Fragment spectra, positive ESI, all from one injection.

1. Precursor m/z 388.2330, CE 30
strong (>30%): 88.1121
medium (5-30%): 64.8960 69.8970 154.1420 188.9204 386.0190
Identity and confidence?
Best ion formula, uncertain: C19H34NO7+. Another ion of the same compound would help confirm this. The spectrum may be mixed. Eluted at 15.4 min.

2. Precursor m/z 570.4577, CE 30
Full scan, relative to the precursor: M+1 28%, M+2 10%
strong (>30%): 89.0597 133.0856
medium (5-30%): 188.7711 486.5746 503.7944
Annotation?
Ion C29H64NO9+, likely [M+NH4]+ of C29H60O9; structure open. This scan alone may not settle the call. Eluted at 15.4 min.
Structure candidates for C29H60O9 [M+NH4]+, most likely first: CCCCCCCCCCCCCOCCOCCOCCOCCOCCOCCOCCOCCO, p=29%; CC(C)CCCCCCCCCCOCCOCCOCCOCCOCCOCCOCCOCCO, p=4%; CCCCCCCCCCCCOCC(C)OCCOCCOCCOCCOCCOCCOCCO, p=3%; other, p=64%

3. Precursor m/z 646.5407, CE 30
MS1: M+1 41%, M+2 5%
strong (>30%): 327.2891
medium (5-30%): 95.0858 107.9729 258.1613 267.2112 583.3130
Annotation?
Fragments: 327.2891 C20H39O3+, 267.2112 C20H27+, 95.0858 C7H11+. Best ion formula, uncertain: C40H72NO5+. Eluted at 15.5 min.

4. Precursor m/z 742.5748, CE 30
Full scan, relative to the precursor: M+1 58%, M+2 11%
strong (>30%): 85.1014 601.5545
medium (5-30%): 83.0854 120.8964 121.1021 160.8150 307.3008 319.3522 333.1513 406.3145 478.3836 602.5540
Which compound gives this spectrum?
Best ion formula, uncertain: C42H81NO7P+. Likely class: Glycerophospholipids. Eluted at 15.5 min.

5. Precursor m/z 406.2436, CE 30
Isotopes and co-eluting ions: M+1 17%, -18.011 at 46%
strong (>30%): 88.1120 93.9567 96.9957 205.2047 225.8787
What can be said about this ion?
Best ion formula, uncertain: C19H36NO8+. This scan alone may not settle the call. Much of the strong signal is not assigned to this ion. Eluted at 15.5 min.

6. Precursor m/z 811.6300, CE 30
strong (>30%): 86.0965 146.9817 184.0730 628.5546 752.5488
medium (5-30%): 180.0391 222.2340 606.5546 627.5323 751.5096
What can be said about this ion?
Likely the lipid SM 39:1;O3 (C44H89N2O7P, [M+Na]+). The spectrum may be mixed. Eluted at 15.5 min.

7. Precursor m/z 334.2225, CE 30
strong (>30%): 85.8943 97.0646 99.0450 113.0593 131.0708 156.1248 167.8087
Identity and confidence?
Ion formula C16H32NO6+; adduct and structure open. This scan alone may not settle the call. The spectrum may be mixed. Eluted at 15.5 min.

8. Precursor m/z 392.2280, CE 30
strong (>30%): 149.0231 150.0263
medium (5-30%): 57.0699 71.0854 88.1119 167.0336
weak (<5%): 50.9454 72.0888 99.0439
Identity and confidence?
Best ion formula, uncertain: C18H34NO8+. This spectrum alone may not be enough to confirm it. The spectrum may be mixed. Eluted at 15.5 min.

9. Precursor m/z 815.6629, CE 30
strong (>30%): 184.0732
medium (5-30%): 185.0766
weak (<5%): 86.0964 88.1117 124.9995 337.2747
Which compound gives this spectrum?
A weak lead: PC O-38:3, C46H88NO7P, [M+NH4]+. The spectrum may be mixed. Eluted at 15.5 min.

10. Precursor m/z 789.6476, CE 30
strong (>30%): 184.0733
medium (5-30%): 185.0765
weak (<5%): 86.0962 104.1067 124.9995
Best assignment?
Best ion formula, uncertain: C44H90N2O7P+. The spectrum may be mixed. Eluted at 15.5 min.

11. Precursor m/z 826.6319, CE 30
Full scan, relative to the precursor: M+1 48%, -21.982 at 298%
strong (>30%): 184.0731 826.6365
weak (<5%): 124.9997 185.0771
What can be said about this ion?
Best ion formula, uncertain: C45H90NNaO8P+. Another ion of the same compound would help confirm this. Eluted at 15.5 min.

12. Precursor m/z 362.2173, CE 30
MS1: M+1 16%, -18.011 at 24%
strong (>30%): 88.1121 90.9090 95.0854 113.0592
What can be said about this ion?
Best ion formula, uncertain: C17H32NO7+. This scan alone may not settle the call. Eluted at 15.5 min.

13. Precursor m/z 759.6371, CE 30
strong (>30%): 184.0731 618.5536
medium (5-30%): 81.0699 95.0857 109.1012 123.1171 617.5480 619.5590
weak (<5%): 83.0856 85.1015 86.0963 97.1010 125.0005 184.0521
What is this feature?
Best ion formula, uncertain: C43H88N2O6P+. The spectrum may be mixed. Eluted at 15.5 min.

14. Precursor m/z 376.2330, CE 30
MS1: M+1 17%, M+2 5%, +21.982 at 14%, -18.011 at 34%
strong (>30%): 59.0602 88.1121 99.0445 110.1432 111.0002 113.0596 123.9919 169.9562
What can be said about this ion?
Best ion formula, uncertain: C18H34NO7+. This scan alone may not settle the call. Much of the strong signal is not assigned to this ion. Eluted at 15.5 min.

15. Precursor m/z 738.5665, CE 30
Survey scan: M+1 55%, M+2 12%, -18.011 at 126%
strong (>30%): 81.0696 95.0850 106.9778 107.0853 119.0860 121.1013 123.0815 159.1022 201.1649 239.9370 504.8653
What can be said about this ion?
Peaks explained: 159.1022 C8H15O3+, 119.0860 C9H11+, 107.0853 C8H11+, 95.0850 C7H11+. Best ion formula, uncertain: C46H76NO6+. Eluted at 15.5 min.
Structure candidates for C46H72O6 [M+NH4]+, most likely first: CCCCCCC12CCC3(C)C(CCC45C(Cc6ccc(CCOC)cc6)OC(O)(CCC34CO)C5C)C1(C)CCC1(C)CCC(C)(C(=O)O)CC12, p=12%; other, p=88%

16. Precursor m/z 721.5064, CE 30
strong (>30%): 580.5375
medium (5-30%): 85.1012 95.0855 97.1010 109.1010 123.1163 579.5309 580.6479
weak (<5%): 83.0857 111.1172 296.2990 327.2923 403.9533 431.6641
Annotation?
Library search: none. No formula scored well. Small ions: 123.1163 C9H15+, 109.1010 C8H13+, 97.1010 C7H13+, 95.0855 C7H11+, 85.1012 C6H13+. The spectrum may be mixed. Eluted at 15.5 min.

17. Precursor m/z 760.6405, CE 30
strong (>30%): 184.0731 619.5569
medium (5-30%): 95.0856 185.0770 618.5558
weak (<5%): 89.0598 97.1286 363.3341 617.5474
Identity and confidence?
[M+H]+ of SM 38:1;O2, C43H87N2O6P. The selected precursor is its M+1 isotope peak. The spectrum may be mixed. Eluted at 15.5 min.

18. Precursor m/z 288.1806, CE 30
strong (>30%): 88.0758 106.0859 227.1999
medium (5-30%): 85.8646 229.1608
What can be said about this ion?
Ion C14H26NO5+, likely [M+H]+ of C14H25NO5; structure open. This scan alone may not settle the call. The spectrum may be mixed. Eluted at 15.5 min.

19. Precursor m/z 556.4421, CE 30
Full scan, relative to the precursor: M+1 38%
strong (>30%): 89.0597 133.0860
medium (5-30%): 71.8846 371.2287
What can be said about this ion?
Fragments: 133.0860 C6H13O3+, 89.0597 C4H9O2+. Tentatively Octaethylene glycol monododecyl ether, CCCCCCCCCCCCOCCOCCOCCOCCOCCOCCOCCOCCO or a related isomer (C28H58O9, [M+NH4]+). Likely class: Organooxygen compounds. Eluted at 15.5 min.
Structure candidates for C28H58O9 [M+NH4]+, most likely first: Octaethylene glycol monododecyl ether, CCCCCCCCCCCCOCCOCCOCCOCCOCCOCCOCCOCCO, p=46%; other, p=54%

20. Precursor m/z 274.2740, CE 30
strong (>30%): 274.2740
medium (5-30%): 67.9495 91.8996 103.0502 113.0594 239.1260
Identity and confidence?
Best ion formula, uncertain: C16H36NO2+. The spectrum may be mixed. Eluted at 15.5 min.

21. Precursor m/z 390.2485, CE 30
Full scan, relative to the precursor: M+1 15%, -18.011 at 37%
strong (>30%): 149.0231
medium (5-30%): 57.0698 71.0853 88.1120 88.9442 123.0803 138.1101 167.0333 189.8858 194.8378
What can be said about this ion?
Best ion formula, uncertain: C19H36NO7+. Another ion of the same compound would help confirm this. Eluted at 15.5 min.

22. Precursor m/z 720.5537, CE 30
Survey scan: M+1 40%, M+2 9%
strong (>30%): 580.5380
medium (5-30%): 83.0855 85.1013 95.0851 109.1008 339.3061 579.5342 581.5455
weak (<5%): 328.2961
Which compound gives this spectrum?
Main product ions: 579.5342 C37H71O4+, 95.0851 C7H11+. Ion formula C39H79NO8P+; adduct and structure open. Eluted at 15.5 min.

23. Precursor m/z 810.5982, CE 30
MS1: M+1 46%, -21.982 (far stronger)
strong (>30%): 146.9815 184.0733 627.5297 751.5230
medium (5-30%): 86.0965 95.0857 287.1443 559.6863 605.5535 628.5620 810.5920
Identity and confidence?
Ion formula C44H86NNaO8P+; adduct and structure open. This scan alone may not settle the call. Eluted at 15.5 min.

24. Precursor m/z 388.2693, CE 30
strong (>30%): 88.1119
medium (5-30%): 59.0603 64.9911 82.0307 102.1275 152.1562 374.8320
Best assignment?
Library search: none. Formula candidates: C20H38NO6+ 0.39. Small ions: 102.1275 C6H16N+, 88.1119 C5H14N+, 59.0603 C2H7N2+. The spectrum may be mixed. Eluted at 15.5 min.

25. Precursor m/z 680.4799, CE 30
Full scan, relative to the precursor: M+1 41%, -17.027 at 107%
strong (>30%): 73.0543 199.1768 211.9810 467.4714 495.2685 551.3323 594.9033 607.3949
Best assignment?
Best ion formula, uncertain: C42H67NO4P+. This scan alone may not settle the call. Eluted at 15.5 min.

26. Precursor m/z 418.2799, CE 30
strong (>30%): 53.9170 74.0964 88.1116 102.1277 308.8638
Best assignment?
Best ion formula, uncertain: C21H40NO7+. This scan alone may not settle the call. The spectrum may be mixed. Eluted at 15.5 min.

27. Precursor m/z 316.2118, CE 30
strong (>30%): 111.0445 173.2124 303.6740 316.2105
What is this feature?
Best ion formula, uncertain: C16H30NO5+. The spectrum may be mixed. Eluted at 15.5 min.

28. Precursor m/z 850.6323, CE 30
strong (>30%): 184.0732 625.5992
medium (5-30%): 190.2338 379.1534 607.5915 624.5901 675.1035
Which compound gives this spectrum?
Main product ions: 624.5901 C39H78NO4+, 379.1534 C23H23O5+, 184.0732 C5H15NO4P+. Best ion formula, uncertain: C49H89NO8P+. The spectrum may be mixed. Eluted at 15.5 min.

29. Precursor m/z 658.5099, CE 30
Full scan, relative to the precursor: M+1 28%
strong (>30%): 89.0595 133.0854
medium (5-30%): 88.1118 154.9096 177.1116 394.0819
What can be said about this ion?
Best ion formula, uncertain: C33H72NO11+. Likely class: Organooxygen compounds. Eluted at 15.5 min.

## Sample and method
Sample origin: Caenorhabditis elegans
MS platform: Thermo Orbitrap ID-X Tribrid
This injection: method: positive mode lipidomics, C18; time: day 1 adult; medium: NGM plates with OP50, 51 mM NaCl; genotype: osm-8(dr170) ptr-23(dr180) double mutant; material: whole worms (day 1 adults); chromatography: Reversed phase; Thermo Accucore Vanquish C18+ UHPLC (100 x 2.1mm, 1.5um)
Title: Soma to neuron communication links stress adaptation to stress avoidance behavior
